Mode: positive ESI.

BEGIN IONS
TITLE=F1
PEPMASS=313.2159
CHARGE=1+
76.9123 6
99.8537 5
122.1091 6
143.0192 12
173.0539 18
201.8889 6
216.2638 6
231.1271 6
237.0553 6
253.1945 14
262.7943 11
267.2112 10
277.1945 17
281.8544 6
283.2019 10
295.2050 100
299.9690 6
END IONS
Ion C21H29O2+, likely [M+H]+ of C21H28O2; structure open. It comes off at 6.8 min.
Possible structures (probability): dydrogesterone, CC(=O)C1CCC2C3C=CC4=CC(=O)CCC4(C)C3CCC12C as [M+H]+ (44%); 6beta-hydroxyprogesterone, CC(=O)C1CCC2C3CC(O)C4=CC(=O)CCC4(C)C3CCC12C as [M+H-H2O]+ (10%); CC(=O)C1CCC2C3=CC=C4CC(O)CCC4(C)C3=CCC12C as [M+H]+ (5%); not listed (41%)
Peak formulas, by exact mass: 253.1945: C19H25+; 277.1945: C21H25+; 295.2050: C21H27O+

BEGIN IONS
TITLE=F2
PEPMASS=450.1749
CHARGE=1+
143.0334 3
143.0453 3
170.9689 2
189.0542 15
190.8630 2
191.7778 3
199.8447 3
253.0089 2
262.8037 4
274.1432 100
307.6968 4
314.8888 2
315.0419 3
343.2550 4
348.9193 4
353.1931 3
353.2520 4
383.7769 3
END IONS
Tentative composition C22H28NO9+. It comes off at 7.0 min.
Possible structures for C22H27NO9 [M+H]+ (probability): CN1CCC23C=CC(O)CC2Oc2c(OC4OC(C(=O)O)C(O)C(O)C4O)ccc(c23)C1 (11%); O=C(O)C1OC(Oc2ccc3c4c2OC2C(O)CCC5C(C3)NCCC452)C(O)C(O)C1O (5%); not listed (84%)
Peak formulas, by exact mass: 189.0542: C11H9O3+; 274.1432: C16H20NO3+

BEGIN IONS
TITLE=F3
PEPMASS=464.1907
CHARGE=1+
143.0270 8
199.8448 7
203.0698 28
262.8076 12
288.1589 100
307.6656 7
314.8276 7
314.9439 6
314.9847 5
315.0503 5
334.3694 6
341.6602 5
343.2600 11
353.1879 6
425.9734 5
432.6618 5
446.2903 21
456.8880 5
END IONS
Tentative composition C23H30NO9+. It comes off at 7.0 min.
Possible structures for C23H29NO9 [M+H]+ (probability): CN1CCC23c4c5ccc(O)c4OC2C(OC2OC(C(=O)O)C(O)C(O)C2O)CCC3C1C5 (11%); not listed (89%)
Peak formulas, by exact mass: 203.0698: C12H11O3+; 288.1589: C17H22NO3+

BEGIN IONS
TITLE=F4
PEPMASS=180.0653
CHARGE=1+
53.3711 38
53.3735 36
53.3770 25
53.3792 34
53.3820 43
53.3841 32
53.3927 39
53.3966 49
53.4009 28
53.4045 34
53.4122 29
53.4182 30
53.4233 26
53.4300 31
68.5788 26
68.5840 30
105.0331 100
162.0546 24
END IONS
Ion C9H10NO3+, likely [M+H]+ of C9H9NO3; structure open. Some main peaks are unassigned, so the spectrum may be mixed. It comes off at 7.1 min.

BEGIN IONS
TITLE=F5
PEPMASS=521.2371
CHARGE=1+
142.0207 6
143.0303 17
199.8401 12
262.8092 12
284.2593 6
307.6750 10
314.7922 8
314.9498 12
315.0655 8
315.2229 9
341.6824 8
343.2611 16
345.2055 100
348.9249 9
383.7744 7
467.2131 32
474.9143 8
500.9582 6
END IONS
Tentative composition C27H37O10+. This scan alone may not settle the call. It comes off at 7.2 min.
Possible structures for C27H36O10 [M+H]+ (probability): CCCCCc1cc(O)c2c(c1)OC(C)(C)C1CCC(C(=O)OC3OC(C(=O)O)C(O)C(O)C3O)=CC21 (13%); not listed (87%)
Peak formulas, by exact mass: 343.2611: C23H35O2+; 345.2055: C21H29O4+

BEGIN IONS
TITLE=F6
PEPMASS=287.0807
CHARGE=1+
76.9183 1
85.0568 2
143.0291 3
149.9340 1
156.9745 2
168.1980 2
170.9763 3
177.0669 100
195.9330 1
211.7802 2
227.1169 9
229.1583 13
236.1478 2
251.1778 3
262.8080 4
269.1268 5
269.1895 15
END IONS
Ion C9H21O6P2+, likely [M+H]+ of C9H20O6P2; structure open. This scan alone may not settle the call. It comes off at 7.3 min.
Possible structures for C9H20O6P2 [M+H]+ (probability): CCC1(COP(C)(=O)OC)COP(C)(=O)OC1 (27%); not listed (73%)
Peak formulas, by exact mass: 177.0669: C7H14O3P+

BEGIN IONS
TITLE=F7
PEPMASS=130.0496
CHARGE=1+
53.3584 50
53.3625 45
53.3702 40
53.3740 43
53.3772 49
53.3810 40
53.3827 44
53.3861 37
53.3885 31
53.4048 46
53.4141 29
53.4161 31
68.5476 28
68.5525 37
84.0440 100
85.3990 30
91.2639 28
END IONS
Composition C5H8NO3+; not identified further. This scan alone may not settle the call. Some main peaks are unassigned, so the spectrum may be mixed. It comes off at 7.5 min.

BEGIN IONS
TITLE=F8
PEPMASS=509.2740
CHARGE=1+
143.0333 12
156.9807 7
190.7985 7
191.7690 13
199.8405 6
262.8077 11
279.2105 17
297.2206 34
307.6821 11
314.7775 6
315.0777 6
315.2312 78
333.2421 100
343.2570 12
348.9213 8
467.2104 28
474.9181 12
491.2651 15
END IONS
Ion C27H41O9+, likely [M+H]+ of C27H40O9; structure open. This scan alone may not settle the call. It comes off at 7.6 min.
Peak formulas, by exact mass: 279.2105: C21H27+; 297.2206: C21H29O+; 315.2312: C21H31O2+; 333.2421: C21H33O3+

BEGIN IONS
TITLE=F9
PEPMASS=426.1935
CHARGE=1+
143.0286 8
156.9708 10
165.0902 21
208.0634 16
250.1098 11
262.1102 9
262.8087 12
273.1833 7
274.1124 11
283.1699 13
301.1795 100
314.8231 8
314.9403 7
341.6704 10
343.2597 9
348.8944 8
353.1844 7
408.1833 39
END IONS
Tentative composition C21H32NO6S+. It comes off at 7.8 min.
Peak formulas, by exact mass: 165.0902: C10H13O2+; 208.0634: C7H14NO4S+; 250.1098: C10H20NO4S+; 262.1102: C11H20NO4S+; 273.1833: C18H25O2+; 301.1795: C19H25O3+; 408.1833: C21H30NO5S+

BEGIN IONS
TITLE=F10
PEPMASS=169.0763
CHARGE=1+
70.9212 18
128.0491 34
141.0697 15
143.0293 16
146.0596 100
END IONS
Not annotated. It comes off at 7.9 min.

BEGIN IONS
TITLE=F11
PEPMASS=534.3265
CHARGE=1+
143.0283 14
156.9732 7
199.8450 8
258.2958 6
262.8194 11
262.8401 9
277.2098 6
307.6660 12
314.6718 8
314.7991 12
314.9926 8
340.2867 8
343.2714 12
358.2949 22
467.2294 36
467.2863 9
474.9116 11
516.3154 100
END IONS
Tentative composition C26H48NO10+. It comes off at 8.0 min.
Peak formulas, by exact mass: 358.2949: C20H40NO4+; 516.3154: C26H46NO9+

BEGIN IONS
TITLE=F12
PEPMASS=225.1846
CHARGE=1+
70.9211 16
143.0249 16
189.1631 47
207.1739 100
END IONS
Ion C14H25O2+, likely [M+H]+ of C14H24O2; structure open. It comes off at 8.1 min.
Possible structures for C14H24O2 [M+H]+ (probability): 1,3,7,11-tetramethyl-2-oxatricyclo[5.3.1.04,8]undecan-3-ol, CC1C2(C)CCC3C(CCC31C)C(C)(O)O2 (18%); 14-methyl-1-oxacyclotetradec-3-en-2-one, CC1CCCCCCCCCC=CC(=O)O1 (4%); not listed (78%)
Peak formulas, by exact mass: 189.1631: C14H21+; 207.1739: C14H23O+

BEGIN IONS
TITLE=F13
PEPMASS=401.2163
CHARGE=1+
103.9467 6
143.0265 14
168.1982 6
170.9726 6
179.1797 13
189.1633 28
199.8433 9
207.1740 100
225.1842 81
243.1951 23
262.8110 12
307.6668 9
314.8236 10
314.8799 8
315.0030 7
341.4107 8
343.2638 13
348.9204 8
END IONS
Ion C20H33O8+, likely [M+H]+ of C20H32O8; structure open. This scan alone may not settle the call. It comes off at 8.1 min.
Peak formulas, by exact mass: 179.1797: C13H23+; 189.1633: C14H21+; 207.1740: C14H23O+; 225.1842: C14H25O2+; 243.1951: C14H27O3+

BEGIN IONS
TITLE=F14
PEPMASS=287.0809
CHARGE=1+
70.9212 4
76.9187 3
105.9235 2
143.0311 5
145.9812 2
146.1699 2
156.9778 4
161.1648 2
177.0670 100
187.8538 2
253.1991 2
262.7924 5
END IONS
Tentative composition C9H21O6P2+. This scan alone may not settle the call. It comes off at 8.2 min.
Possible structures for C9H20O6P2 [M+H]+ (probability): CCC1(COP(C)(=O)OC)COP(C)(=O)OC1 (34%); not listed (66%)
Peak formulas, by exact mass: 177.0670: C7H14O3P+

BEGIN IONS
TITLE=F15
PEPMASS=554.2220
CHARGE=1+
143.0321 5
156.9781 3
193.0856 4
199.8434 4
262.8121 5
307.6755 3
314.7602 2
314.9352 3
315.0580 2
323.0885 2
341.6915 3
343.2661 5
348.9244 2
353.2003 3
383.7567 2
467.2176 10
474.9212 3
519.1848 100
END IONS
Tentative composition C26H36NO12+. This scan alone may not settle the call. It comes off at 8.3 min.
Peak formulas, by exact mass: 519.1848: C26H31O11+

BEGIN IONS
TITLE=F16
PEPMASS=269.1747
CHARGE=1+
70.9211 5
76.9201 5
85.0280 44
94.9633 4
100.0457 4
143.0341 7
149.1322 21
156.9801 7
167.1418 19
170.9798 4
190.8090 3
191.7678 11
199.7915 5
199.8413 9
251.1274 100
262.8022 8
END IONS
Composition C15H25O4+; not identified further. This scan alone may not settle the call. Some main peaks are unassigned, so the spectrum may be mixed. It comes off at 8.6 min.

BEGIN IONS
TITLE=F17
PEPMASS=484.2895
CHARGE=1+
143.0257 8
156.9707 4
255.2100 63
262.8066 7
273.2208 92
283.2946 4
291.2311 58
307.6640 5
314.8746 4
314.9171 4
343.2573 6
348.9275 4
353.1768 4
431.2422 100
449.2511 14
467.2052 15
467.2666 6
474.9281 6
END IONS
[M+NH4]+ of C25H38O8; a weak lead is Androsterone glucuronide, CC12CCC3C(CCC4CC(OC5OC(C(=O)O)C(O)C(O)C5O)CCC43C)C1CCC2=O or something close to it. It comes off at 8.7 min.
Possible structures for C25H38O8 [M+NH4]+ (probability): Androsterone glucuronide, CC12CCC3C(CCC4CC(OC5OC(C(=O)O)C(O)C(O)C5O)CCC43C)C1CCC2=O (55%); 5alpha-dihydrotestosterone 17-O-(beta-glucuronate), CC12CCC(=O)CC1CCC1C2CCC2(C)C(OC3OC(C(=O)O)C(O)C(O)C3O)CCC12 (13%); CC12CCC3C(CCC4CC(OC(=O)C5OC(O)C(O)C(O)C5O)CCC43C)C1CCC2=O (7%); not listed (25%)
Peak formulas, by exact mass: 255.2100: C19H27+; 273.2208: C19H29O+; 291.2311: C19H31O2+; 431.2422: C25H35O6+; 449.2511: C25H37O7+

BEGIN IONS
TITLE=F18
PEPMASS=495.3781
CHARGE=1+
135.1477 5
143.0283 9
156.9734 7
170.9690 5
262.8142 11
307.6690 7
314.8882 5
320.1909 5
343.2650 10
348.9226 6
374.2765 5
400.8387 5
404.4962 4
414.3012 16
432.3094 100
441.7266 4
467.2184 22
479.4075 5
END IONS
Tentative composition C28H51N2O5+. It comes off at 9.0 min.
Peak formulas, by exact mass: 432.3094: C26H42NO4+

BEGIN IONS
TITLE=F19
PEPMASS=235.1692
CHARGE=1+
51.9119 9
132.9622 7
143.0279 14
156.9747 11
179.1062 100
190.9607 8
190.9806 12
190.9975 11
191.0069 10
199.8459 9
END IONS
Tentative composition C15H23O2+. It comes off at 9.6 min.
Peak formulas, by exact mass: 179.1062: C11H15O2+

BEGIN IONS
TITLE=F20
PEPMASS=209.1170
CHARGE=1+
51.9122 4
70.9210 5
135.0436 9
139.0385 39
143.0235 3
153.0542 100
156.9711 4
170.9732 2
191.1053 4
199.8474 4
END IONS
Ion C12H17O3+, likely [M+H]+ of C12H16O3; structure open. It comes off at 9.6 min.
Peak formulas, by exact mass: 135.0436: C8H7O2+; 139.0385: C7H7O3+; 153.0542: C8H9O3+

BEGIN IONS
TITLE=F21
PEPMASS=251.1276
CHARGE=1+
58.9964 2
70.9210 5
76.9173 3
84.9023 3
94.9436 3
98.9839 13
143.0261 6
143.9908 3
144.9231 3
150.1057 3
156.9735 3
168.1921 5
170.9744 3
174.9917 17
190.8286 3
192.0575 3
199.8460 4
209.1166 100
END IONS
Tentative composition C14H19O4+. It comes off at 9.6 min.
Possible structures (probability): CCCCCc1oc(CCC(=O)O)c(C(=O)O)c1C as [M+H-H2O]+ (11%); Trichorin B, COc1ccc(C=C(C)C)c(OC(C)=O)c1OC as [M+H]+ (3%); not listed (86%)
Peak formulas, by exact mass: 209.1166: C12H17O3+

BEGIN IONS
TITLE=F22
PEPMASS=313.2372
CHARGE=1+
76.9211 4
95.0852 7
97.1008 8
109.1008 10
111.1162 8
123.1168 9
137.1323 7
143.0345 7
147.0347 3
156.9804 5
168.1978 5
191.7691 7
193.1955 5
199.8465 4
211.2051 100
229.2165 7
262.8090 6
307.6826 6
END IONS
Ion C18H33O4+, likely [M+H]+ of C18H32O4; structure open. It comes off at 9.7 min.
Peak formulas, by exact mass: 95.0852: C7H11+; 97.1008: C7H13+; 109.1008: C8H13+; 111.1162: C8H15+; 123.1168: C9H15+; 137.1323: C10H17+; 193.1955: C14H25+; 211.2051: C14H27O+; 229.2165: C14H29O2+

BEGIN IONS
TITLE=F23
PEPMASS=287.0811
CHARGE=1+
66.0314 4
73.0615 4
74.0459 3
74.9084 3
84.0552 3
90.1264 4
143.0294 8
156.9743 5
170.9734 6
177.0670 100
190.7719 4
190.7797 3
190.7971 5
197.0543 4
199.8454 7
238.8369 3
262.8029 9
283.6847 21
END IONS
Tentative composition C9H21O6P2+. This scan alone may not settle the call. It comes off at 9.8 min.
Possible structures for C9H20O6P2 [M+H]+ (probability): CCC1(COP(C)(=O)OC)COP(C)(=O)OC1 (29%); not listed (71%)
Peak formulas, by exact mass: 177.0670: C7H14O3P+

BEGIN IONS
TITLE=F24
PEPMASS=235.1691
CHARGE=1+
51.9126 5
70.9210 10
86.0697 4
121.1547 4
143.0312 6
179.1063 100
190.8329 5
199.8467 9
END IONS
Tentative composition C15H23O2+. It comes off at 10.7 min.
Peak formulas, by exact mass: 179.1063: C11H15O2+

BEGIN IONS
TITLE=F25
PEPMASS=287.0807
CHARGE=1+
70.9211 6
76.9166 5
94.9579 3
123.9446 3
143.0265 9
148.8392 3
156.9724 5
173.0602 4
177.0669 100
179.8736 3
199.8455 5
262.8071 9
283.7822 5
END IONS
Tentative composition C9H21O6P2+. This scan alone may not settle the call. It comes off at 10.7 min.
Possible structures for C9H20O6P2 [M+H]+ (probability): CCC1(COP(C)(=O)OC)COP(C)(=O)OC1 (29%); not listed (71%)
Peak formulas, by exact mass: 177.0669: C7H14O3P+

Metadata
Organism or sample type: Homo sapiens
Acquired on: LTQ Orbitrap
Sample: method: positive ionization, DDA, LTQ Orbitrap; material: urine; time: 360 min; treatment: blueberry (Vaccinium corymbosum) supplement
Project: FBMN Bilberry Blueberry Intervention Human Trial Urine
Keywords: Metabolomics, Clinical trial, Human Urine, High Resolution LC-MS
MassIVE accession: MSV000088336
